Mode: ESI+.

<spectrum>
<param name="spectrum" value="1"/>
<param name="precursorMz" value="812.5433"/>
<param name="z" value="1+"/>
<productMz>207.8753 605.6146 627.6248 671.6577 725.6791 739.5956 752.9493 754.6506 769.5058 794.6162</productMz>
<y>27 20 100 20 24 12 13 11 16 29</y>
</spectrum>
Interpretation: Ion formula probably C44H79NO10P+. This scan alone may not settle the call. Some main peaks are unassigned, so the spectrum may be mixed. It comes off at 2450 s.

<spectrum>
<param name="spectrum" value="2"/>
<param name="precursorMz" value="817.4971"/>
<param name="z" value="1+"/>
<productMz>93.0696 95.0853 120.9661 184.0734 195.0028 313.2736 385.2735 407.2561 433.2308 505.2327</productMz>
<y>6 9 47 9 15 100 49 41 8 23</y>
<assignment>"C7H9+" "C7H11+" "" "" "C3H9NaO6P+" "C19H37O3+" "C25H37O3+" "" "" "C25H39NaO7P+"</assignment>
</spectrum>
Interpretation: Ion formula probably C44H75NaO10P+. It comes off at 2465 s.

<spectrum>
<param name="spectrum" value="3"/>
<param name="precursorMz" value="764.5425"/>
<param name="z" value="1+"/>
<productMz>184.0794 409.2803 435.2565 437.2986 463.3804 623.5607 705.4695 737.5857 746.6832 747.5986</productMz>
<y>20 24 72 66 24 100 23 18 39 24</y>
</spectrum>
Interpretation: Ion formula probably C40H79NO10P+. This scan alone may not settle the call. It comes off at 2474 s.

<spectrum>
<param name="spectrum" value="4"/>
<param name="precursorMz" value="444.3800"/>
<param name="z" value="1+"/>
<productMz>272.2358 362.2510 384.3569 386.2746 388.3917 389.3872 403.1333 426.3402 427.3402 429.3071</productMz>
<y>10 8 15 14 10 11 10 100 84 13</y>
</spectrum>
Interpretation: Ion formula probably C27H51NNaO2+. Another ion of the same compound would help confirm this. It comes off at 2485 s.

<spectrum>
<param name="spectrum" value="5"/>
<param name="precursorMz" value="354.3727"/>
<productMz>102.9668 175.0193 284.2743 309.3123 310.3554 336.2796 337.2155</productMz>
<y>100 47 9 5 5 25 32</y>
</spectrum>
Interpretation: Composition C23H48NO+; not identified further. This scan alone may not settle the call. It comes off at 2503 s.

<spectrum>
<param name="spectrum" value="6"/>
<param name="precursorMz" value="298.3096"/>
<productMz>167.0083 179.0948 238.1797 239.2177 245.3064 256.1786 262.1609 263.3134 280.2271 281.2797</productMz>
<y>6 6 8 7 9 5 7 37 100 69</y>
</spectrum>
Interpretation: Ion formula probably C19H40NO+. Some main peaks are unassigned, so the spectrum may be mixed. It comes off at 2518 s.

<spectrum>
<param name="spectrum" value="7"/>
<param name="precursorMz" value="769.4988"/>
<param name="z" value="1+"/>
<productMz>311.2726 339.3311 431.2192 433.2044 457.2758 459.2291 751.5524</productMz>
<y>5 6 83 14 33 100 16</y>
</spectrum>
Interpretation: Ion formula probably C40H75NaO10P+. Another ion of the same compound would help confirm this. It comes off at 2571 s.

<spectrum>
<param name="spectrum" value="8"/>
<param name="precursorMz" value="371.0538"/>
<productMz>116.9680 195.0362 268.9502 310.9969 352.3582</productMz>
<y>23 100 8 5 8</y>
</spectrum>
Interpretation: Likely metal adduct ion. It comes off at 2578 s.

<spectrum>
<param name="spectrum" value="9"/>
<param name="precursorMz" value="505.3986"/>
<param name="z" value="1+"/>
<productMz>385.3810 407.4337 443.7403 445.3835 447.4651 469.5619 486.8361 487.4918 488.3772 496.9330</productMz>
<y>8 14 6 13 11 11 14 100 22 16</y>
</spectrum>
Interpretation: Ion formula probably C30H53N2O4+. This scan alone may not settle the call. Some main peaks are unassigned, so the spectrum may be mixed. It comes off at 2606 s.

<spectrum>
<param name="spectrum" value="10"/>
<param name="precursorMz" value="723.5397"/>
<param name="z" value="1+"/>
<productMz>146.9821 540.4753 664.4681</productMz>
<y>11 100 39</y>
<assignment>"C2H5NaO4P+" "" "C36H68NNaO6P+"</assignment>
</spectrum>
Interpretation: A weak lead: SM 34:2;O2, C39H77N2O6P, [M+Na]+. It comes off at 2733 s.

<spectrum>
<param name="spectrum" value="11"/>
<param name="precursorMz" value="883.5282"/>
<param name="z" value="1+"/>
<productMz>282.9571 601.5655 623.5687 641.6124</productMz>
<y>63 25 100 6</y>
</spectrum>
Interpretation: Ion C45H81NaO13P+, likely [M+Na]+ of C45H81O13P; structure open. This scan alone may not settle the call. It comes off at 2835 s.

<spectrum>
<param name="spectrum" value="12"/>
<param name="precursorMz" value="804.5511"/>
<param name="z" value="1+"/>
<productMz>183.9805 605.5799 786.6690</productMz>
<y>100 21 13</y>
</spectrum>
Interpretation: A weak lead: PC 38:7, C46H78NO8P, [M+H]+. This scan alone may not settle the call. It comes off at 2855 s.

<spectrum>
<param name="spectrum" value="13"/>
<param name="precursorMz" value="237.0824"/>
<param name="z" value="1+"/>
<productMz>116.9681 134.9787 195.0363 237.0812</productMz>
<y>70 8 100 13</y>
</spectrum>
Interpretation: Likely calcium adduct ion: CaC8H21O3S+. It comes off at 2863 s.

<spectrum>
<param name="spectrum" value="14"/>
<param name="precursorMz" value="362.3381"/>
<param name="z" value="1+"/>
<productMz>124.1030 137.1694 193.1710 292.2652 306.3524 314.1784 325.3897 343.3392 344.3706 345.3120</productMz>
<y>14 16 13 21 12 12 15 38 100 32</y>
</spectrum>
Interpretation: Mass differences fit NH3 to 345.3120. It comes off at 2887 s.

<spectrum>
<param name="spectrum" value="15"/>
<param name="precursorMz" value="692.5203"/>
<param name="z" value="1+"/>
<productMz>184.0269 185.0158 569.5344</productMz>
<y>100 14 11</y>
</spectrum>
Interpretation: Ion formula probably C37H75NO8P+. This scan alone may not settle the call. It comes off at 2892 s.

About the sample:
Species: Homo sapiens
MS platform: LTQ Orbitrap Velos
Preparation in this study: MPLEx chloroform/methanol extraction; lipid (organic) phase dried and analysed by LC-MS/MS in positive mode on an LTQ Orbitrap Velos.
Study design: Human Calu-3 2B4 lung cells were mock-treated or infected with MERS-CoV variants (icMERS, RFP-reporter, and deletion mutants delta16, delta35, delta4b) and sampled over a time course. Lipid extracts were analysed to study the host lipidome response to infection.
Method: lipidomics, positive mode
Material: Calu-3 2B4 cells
Time: 12 hours
Treatment: MERS-CoV delta4b mutant infection
Data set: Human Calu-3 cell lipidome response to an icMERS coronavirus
